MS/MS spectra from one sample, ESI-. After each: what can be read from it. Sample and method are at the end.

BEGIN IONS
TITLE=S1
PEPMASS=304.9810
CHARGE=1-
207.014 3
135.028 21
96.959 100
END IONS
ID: Likely inorganic or metal-containing ion. Confidence 0.80. tR 10.1 min. Collision energy 30.

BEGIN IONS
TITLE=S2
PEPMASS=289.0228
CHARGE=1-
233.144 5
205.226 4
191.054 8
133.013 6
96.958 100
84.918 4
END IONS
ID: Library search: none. Formula candidates: C7H13O10S- (score 0.41, explains 72%); C8H9N4O6S- (score 0.32, explains 72%). tR 10.1 min. Collision energy 30.

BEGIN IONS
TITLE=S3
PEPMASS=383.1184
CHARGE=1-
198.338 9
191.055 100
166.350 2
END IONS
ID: Ion formula probably C14H23O12-. Confidence 0.64. tR 10.1 min. Collision energy 30.
Peaks: 191.055 = C7H11O6-

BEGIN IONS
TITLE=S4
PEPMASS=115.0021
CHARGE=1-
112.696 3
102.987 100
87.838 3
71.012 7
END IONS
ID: Ion formula probably C4H3O4-. This ion alone may not settle the call. Some main peaks are unassigned, so the spectrum may be mixed. tR 10.1 min. Collision energy 30.

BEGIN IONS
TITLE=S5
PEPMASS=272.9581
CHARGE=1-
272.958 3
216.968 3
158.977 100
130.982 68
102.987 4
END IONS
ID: Likely inorganic or metal-containing ion. Confidence 0.80. tR 10.1 min. Collision energy 30.

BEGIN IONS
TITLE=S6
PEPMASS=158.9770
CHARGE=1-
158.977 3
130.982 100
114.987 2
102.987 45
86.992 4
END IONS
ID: Likely magnesium adduct ion: MgC3H3O6-. Confidence 0.86. tR 10.1 min. Collision energy 30.

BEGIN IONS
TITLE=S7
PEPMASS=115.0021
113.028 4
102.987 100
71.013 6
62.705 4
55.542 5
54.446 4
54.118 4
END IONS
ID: The ion is C4H3O4-. This scan alone may not settle the call. Some main peaks are unassigned, so the spectrum may be mixed. tR 10.2 min. Collision energy 30.

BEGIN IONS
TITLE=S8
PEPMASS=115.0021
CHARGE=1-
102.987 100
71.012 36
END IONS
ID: Ion formula probably C4H3O4-. This scan alone may not settle the call. Some main peaks are unassigned, so the spectrum may be mixed. tR 10.2 min. Collision energy 30.

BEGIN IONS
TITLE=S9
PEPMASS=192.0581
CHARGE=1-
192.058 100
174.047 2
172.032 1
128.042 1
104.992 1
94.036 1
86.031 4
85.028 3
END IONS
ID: The ion is C7H11O6-. What was isolated is the M+1 isotope of that ion. tR 10.2 min. Collision energy 30.

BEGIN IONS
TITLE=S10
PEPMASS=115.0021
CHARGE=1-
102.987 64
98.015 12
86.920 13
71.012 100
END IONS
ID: C4H3O4-; most likely C4H4O4 as [M-H]-. No structure assigned. This scan alone may not settle the call. Confidence 0.77. tR 10.3 min. Collision energy 30.
Candidates for C4H4O4 [M-H]-, with the chance of each: Fumaric acid, O=C(O)C=CC(=O)O (0.33); not listed (0.67)
Peaks: 71.012 = C3H3O2-

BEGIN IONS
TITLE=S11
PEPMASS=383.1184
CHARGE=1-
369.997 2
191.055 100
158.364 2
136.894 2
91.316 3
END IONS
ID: Ion formula probably C14H23O12-. Confidence 0.62. tR 10.3 min. Collision energy 30.
Peaks: 191.055 = C7H11O6-

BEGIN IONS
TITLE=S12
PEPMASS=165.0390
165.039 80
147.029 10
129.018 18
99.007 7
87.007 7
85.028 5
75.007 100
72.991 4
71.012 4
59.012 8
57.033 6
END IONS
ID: Likely Xylonic acid, O=C(O)C(O)C(O)C(O)CO (C5H10O6, [M-H]-). Confidence 0.78. tR 10.3 min. Collision energy 30.
Candidates for C5H10O6 [M-H]-, with the chance of each: Xylonic acid, O=C(O)C(O)C(O)C(O)CO (0.78); not listed (0.22)
Peaks: 57.033 = C3H5O-; 59.012 = C2H3O2- acetate or sugar cross-ring ion; 71.012 = C3H3O2-; 75.007 = C2H3O3-; 85.028 = C4H5O2-; 87.007 = C3H3O3-; 99.007 = C4H3O3-; 129.018 = C5H5O4-; 147.029 = C5H7O5-; 165.039 = precursor

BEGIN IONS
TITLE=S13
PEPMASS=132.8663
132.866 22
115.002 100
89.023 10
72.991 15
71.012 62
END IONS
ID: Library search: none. Formula: undetermined. The spectrum may be mixed. tR 10.3 min. Collision energy 30.

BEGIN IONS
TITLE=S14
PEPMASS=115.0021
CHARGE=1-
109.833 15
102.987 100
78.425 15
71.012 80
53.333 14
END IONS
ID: Ion formula probably C4H3O4-. This scan alone may not settle the call. Some main peaks are unassigned, so the spectrum may be mixed. tR 10.3 min. Collision energy 30.

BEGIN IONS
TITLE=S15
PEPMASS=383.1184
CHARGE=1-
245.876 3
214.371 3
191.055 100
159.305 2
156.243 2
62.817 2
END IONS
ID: Ion formula probably C14H23O12-. This scan alone may not settle the call. Confidence 0.81. tR 10.4 min. Collision energy 30.
Peaks: 191.055 = C7H11O6-

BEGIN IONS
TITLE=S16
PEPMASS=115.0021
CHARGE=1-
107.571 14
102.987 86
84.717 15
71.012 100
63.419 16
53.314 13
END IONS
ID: Ion formula probably C4H3O4-. This scan alone may not settle the call. Some main peaks are unassigned, so the spectrum may be mixed. tR 10.4 min. Collision energy 30.

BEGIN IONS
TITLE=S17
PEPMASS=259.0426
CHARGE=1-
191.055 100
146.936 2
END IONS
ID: Likely Quinic acid, O=C(O)C1(O)CC(O)C(O)C(O)C1 (C7H12O6, [M-H+HCOONa]-). This ion alone may not settle the call. Confidence 0.71. tR 10.4 min. Collision energy 30.
Peaks: 191.055 = C7H11O6- quinate

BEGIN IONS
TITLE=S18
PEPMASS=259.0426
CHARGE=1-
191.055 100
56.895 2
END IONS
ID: Likely Quinic acid, O=C(O)C1(O)CC(O)C(O)C(O)C1 (C7H12O6, [M-H+HCOONa]-). Class: Organooxygen compounds. This ion alone may not settle the call. Confidence 0.79. tR 10.5 min. Collision energy 30.
Peaks: 191.055 = C7H11O6- quinate

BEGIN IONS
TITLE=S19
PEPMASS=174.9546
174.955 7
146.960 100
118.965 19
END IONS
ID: Likely calcium adduct ion: CaC3H3O6-. Confidence 0.89. tR 10.5 min. Collision energy 30.

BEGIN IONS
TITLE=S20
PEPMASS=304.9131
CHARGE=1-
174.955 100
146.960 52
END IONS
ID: Likely inorganic or metal-containing ion. This scan alone may not settle the call. Confidence 0.78. tR 10.5 min. Collision energy 30.

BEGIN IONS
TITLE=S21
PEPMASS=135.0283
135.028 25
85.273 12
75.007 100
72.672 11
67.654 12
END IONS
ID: The ion is C4H7O5-. This scan alone may not settle the call. Confidence 0.97. The spectrum may be mixed. tR 10.7 min. Collision energy 30.
Peaks: 75.007 = C2H3O3-; 135.028 = precursor

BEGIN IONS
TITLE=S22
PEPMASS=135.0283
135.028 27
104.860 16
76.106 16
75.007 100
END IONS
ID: Ion formula probably C4H7O5-. Confidence 0.51. The spectrum may be mixed. tR 10.9 min. Collision energy 30.
Peaks: 75.007 = C2H3O3-; 135.028 = precursor

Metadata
Organism: Homo sapiens
Instrument: Thermo Q Exactive Plus Orbitrap
Method: HILIC, negative mode
Material: jejunum lumen supernatant
Time: time point 4
Run details: factor: Time point 4
Project: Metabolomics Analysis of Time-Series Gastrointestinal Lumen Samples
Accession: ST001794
